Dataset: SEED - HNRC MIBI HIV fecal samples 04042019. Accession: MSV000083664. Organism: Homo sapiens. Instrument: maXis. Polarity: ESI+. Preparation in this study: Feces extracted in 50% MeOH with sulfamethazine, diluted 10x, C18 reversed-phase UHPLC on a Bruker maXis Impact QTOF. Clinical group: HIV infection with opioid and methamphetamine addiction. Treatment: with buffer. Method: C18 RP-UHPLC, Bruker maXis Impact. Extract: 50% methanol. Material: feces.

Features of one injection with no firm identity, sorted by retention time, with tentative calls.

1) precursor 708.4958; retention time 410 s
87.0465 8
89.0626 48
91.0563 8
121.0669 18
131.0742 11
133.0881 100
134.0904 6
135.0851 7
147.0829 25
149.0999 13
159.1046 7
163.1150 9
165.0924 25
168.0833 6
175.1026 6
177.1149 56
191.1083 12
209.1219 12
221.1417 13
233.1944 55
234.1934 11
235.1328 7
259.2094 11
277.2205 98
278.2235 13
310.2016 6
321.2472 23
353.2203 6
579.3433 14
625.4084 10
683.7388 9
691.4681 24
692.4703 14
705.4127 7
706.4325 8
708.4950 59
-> C36H70NO12+; most likely C36H66O12 as [M+NH4]+. No structure assigned.
Candidates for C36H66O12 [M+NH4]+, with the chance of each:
  Octoxynol-11, CC(C)(C)CC(C)(C)c1ccc(OCCOCCOCCOCCOCCOCCOCCOCCOCCOCCOCCO)cc1: 0.44
  CCCCCCCCc1ccc(OCCOCCOCCOCCOCCOCCOCCOCCOCCOCCOCCO)cc1: 0.20
  not listed: 0.36
Assigned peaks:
  91.0563 C7H7+
  121.0669 C8H9O+
  133.0881 C6H13O3+
  147.0829 C10H11O+
  159.1046 C8H15O3+
  165.0924 C10H13O2+
  168.0833 C12H10N+
  177.1149 C8H17O4+
  191.1083 C12H15O2+
  221.1417 C10H21O5+
  233.1944 C16H25O+
  235.1328 C14H19O3+
  259.2094 C18H27O+
  277.2205 C18H29O2+
  321.2472 C20H33O3+
  353.2203 C16H33O8+
  579.3433 C28H51O12+
  691.4681 C36H67O12+ (NH3 lost)
  692.4703 C35H66NO12+ (CH4 lost)
  708.4950 precursor

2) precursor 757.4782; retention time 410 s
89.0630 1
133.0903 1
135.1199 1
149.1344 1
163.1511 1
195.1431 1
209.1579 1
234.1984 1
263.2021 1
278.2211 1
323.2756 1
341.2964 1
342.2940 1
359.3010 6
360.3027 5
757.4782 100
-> C38H70NaO13+; most likely C38H70O13 as [M+Na]+. No structure assigned. This ion alone may not settle the call.
Assigned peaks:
  149.1344 C11H17+
  163.1511 C12H19+
  359.3010 C24H39O2+
  757.4782 precursor

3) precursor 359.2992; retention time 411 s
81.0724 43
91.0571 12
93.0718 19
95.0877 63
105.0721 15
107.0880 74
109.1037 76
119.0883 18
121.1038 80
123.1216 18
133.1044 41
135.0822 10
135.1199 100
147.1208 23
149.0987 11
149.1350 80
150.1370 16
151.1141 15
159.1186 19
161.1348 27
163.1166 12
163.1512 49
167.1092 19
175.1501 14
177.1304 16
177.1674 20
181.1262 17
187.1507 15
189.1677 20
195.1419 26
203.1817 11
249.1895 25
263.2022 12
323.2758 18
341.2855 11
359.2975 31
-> Tentatively Lithocholic acid, CC(CCC(=O)O)C1CCC2C3CCC4CC(O)CCC4(C)C3CCC12C (C24H40O3, [M+H-H2O]+). Class: Steroids and steroid derivatives.
Candidates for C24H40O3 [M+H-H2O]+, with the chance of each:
  Lithocholic acid, CC(CCC(=O)O)C1CCC2C3CCC4CC(O)CCC4(C)C3CCC12C: 0.60
  CC(CCC(=O)O)C1CCC2C3CCC4CCCC(O)C4(C)C3CCC12C: 0.04
  7alpha-Hydroxy-5beta-cholan-24-oic Acid, CC(CCC(=O)O)C1CCC2C3C(O)CC4CCCCC4(C)C3CCC12C: 0.03
  not listed: 0.33
Assigned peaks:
  93.0718 C7H9+
  95.0877 C7H11+
  105.0721 C8H9+
  107.0880 C8H11+
  109.1037 C8H13+
  121.1038 C9H13+
  135.0822 C9H11O+
  149.0987 C10H13O+
  149.1350 C11H17+
  151.1141 C10H15O+
  159.1186 C12H15+
  161.1348 C12H17+
  163.1512 C12H19+
  167.1092 C10H15O2+
  175.1501 C13H19+
  177.1304 C12H17O+
  187.1507 C14H19+
  203.1817 C15H23+
  249.1895 C16H25O2+
  263.2022 C17H27O2+ (C7H12 lost)
  323.2758 C24H35+ (2 H2O lost)
  341.2855 C24H37O+ (H2O lost)
  359.2975 precursor

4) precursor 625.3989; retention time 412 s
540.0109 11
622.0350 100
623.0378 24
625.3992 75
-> Best ion formula, uncertain: C32H58NaO10+. This ion alone may not settle the call. Some main peaks are unassigned, so the spectrum may be mixed.

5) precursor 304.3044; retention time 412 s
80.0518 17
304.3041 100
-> Best ion formula, uncertain: C21H38N+.
Assigned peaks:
  80.0518 C5H6N+
  304.3041 precursor

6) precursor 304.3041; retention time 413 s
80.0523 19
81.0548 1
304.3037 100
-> The ion is C21H38N+. This scan alone may not settle the call.

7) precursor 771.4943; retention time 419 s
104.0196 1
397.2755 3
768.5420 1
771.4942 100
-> Best ion formula, uncertain: C39H72NaO13+. This ion alone may not settle the call.

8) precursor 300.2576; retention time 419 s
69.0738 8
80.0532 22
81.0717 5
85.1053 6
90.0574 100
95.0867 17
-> [M+H]+ of C17H33NO3; a weak lead is Ala-C14:0, CCCCCCCCCCCCCC(=O)NC(C)C(=O)O or something close to it. Class: Carboxylic acids and derivatives.
Candidates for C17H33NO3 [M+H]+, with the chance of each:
  Ala-C14:0, CCCCCCCCCCCCCC(=O)NC(C)C(=O)O: 0.26
  2-[methyl(tetradecanoyl)amino]acetic acid, CCCCCCCCCCCCCC(=O)N(C)CC(=O)O: 0.12
  not listed: 0.62
Assigned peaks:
  81.0717 C6H9+
  90.0574 C3H8NO2+
  95.0867 C7H11+
